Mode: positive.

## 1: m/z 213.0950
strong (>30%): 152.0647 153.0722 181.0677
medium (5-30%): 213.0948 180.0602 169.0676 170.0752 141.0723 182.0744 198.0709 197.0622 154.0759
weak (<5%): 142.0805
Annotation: Precursor loses CH4O to 181.0677, C2H4O2 to 153.0722. Candidate ion formulas, none certain: C11H17O2S+, score 0.76. If C11H17O2S+: peaks explained: 197.0622 C10H13O2S+, 181.0677 C10H13OS+, 169.0676 C9H13OS+, 153.0722 C9H13S+, 141.0723 C8H13S+. Retention time: 257 s.

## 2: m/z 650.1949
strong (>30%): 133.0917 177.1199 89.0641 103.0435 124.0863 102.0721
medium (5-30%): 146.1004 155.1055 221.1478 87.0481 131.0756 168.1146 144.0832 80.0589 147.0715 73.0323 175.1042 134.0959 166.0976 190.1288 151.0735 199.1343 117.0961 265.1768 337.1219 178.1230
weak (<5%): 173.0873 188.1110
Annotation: Candidate ion formulas, none certain: C34H31F3N3O5S+, score 0.34. Retention time: 282 s.

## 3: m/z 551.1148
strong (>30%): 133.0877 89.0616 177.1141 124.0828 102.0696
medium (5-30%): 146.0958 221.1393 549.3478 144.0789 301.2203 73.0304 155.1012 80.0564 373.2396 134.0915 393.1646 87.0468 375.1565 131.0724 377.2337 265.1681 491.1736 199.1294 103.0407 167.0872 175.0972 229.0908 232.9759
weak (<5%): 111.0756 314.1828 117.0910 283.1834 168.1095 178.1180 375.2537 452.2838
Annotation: Low-mass fragments fit 89.0616 C4H9O2+, 73.0304 C3H5O2+. Possible markers: 89.0616 (polyethylene glycol unit). Retention time: 274 s.

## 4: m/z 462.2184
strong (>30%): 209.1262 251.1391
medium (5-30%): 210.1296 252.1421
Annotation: Candidate ion formulas, none certain: C17H36NO13+, score 0.31. Retention time: 282 s.

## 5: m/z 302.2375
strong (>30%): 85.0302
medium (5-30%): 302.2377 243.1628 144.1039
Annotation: Precursor loses C3H9N to 243.1628. Low-mass fragments fit 144.1039 C7H14NO2+, 85.0302 C4H5O2+. Retention time: 260 s.

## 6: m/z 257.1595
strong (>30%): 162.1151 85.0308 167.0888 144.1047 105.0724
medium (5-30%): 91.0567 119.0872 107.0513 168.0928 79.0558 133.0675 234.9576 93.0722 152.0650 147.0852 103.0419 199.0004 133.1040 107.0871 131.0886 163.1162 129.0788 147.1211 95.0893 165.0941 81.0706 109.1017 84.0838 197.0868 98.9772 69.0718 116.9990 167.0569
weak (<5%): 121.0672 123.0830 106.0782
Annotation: Low-mass fragments fit 107.0871 C8H11+, 81.0706 C6H9+, 79.0558 C6H7+, 69.0718 C5H9+. Retention time: 276 s.

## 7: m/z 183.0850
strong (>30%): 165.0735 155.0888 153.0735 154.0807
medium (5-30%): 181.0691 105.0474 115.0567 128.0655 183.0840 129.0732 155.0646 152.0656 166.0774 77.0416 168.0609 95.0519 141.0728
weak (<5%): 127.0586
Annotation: Precursor loses H2O to 165.0735, CO to 155.0888, CH2O to 153.0735. Candidate ion formulas, none certain: C10H15OS+, score 0.60. If C10H15OS+: fragments: 165.0735 C10H13S+, 155.0888 C9H15S+, 153.0735 C9H13S+, 141.0728 C8H13S+, 129.0732 C7H13S+, 127.0586 C7H11S+, 115.0567 C6H11S+, 77.0416 C3H9S+. Retention time: 253 s.

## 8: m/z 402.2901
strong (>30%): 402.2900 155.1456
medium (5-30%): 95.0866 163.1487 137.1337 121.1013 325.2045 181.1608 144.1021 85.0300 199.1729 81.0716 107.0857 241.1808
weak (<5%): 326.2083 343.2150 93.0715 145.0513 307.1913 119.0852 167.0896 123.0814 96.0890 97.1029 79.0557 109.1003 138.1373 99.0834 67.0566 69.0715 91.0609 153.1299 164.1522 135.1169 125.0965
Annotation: Ion C21H40NO6+, likely [M+H]+ of C21H39NO6; structure open. This scan alone may not settle the call. Estimated probability 0.80. Retention time: 273 s.
Peak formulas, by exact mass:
- 402.2900 = C21H40NO6+ (precursor)
- 343.2150 = C18H31O6+ (loss of C3H9N)
- 325.2045 = C18H29O5+ (loss of C3H11NO)
- 307.1913 = C18H27O4+ (loss of C3H13NO2)
- 241.1808 = C14H25O3+
- 181.1608 = C12H21O+
- 163.1487 = C12H19+
- 145.0513 = C6H9O4+
- 144.1021 = C7H14NO2+
- 137.1337 = C10H17+
- 135.1169 = C10H15+
- 125.0965 = C8H13O+
- 123.0814 = C8H11O+
- 121.1013 = C9H13+
- 119.0852 = C9H11+
- 109.1003 = C8H13+
- 107.0857 = C8H11+
- 97.1029 = C7H13+
- 95.0866 = C7H11+
- 93.0715 = C7H9+
- 85.0300 = C4H5O2+
- 81.0716 = C6H9+
- 79.0557 = C6H7+
- 69.0715 = C5H9+

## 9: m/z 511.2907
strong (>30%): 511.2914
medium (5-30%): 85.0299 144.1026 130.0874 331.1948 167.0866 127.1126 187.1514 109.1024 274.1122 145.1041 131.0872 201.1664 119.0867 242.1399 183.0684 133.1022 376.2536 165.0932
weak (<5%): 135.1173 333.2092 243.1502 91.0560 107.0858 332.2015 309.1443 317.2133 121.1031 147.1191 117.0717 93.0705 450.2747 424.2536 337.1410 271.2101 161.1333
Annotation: Tentative composition C27H43O9+. This spectrum alone may not be enough to confirm it. Retention time: 263 s.

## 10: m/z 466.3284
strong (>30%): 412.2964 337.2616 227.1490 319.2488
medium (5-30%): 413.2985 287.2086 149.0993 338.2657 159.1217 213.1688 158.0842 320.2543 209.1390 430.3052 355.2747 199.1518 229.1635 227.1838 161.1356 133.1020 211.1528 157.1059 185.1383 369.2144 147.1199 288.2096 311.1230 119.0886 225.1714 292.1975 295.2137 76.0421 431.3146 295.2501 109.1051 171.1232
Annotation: Tentative composition C23H49NO6P+. This spectrum alone may not be enough to confirm it. Retention time: 253 s.

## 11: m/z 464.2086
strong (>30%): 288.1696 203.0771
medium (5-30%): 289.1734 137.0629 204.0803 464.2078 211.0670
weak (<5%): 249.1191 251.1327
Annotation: Candidate ion formulas, none certain: C24H34NO6S+, score 0.14. Retention time: 240 s.

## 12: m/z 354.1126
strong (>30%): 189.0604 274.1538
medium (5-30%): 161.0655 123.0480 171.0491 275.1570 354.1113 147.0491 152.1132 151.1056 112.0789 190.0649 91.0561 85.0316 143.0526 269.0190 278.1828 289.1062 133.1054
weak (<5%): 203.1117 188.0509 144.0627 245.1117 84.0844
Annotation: Precursor loses SO3 to 274.1538. Candidate ion formulas, none certain: C15H20N3O5S+, score 0.16. Retention time: 242 s.

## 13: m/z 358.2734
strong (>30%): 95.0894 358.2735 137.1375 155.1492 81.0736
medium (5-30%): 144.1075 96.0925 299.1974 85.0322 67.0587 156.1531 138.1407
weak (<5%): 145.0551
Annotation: Ion formula C21H37NNaO2+; adduct and structure open. This ion alone may not settle the call. Some main peaks are unassigned, so the spectrum may be mixed. Retention time: 280 s.

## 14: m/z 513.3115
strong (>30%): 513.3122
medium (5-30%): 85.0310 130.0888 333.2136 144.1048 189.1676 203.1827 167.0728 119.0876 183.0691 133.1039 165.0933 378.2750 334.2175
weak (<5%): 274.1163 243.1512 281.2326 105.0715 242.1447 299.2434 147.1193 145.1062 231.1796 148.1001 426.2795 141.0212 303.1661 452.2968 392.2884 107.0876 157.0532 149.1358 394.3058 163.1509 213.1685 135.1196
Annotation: Not annotated. Retention time: 275 s.

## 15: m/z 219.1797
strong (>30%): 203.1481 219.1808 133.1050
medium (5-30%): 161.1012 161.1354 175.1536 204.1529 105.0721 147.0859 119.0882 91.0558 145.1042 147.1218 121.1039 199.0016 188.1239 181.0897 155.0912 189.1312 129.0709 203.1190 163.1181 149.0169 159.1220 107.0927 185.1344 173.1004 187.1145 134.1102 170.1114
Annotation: Candidate ion formulas, none certain: C12H27OS+, score 0.15. Retention time: 278 s.

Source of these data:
Species: Homo sapiens
Acquired on: impact
Sample: material: Urine; clinical group: type 1 diabetes; method: C18 RP-UHPLC, positive mode, Bruker Maxis Impact
Study: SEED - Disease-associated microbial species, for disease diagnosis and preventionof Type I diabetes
